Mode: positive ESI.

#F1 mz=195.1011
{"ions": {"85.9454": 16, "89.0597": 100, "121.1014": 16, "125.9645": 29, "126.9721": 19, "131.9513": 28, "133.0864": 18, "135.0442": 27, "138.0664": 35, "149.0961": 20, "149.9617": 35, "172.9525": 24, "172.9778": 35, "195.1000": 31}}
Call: Precursor loses CH2O2 to 149.0961, C2H2O3 to 121.1014. Composition C11H15O3+; not identified further. A better scan would help confirm this. Retention time: 1.6 min.

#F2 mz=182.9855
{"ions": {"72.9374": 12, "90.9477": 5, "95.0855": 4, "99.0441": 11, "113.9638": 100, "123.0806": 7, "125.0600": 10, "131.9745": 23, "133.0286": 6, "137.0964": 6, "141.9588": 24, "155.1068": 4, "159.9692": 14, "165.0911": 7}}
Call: Likely inorganic or metal-containing ion. Retention time: 1.5 min.

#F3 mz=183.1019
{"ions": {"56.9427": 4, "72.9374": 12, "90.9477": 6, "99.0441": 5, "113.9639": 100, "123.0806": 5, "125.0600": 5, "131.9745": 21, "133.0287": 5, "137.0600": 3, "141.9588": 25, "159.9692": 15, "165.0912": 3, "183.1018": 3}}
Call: Composition C10H15O3+; not identified further. May be an in-source fragment. Much of the strong signal is not assigned to this ion. Retention time: 1.5 min.

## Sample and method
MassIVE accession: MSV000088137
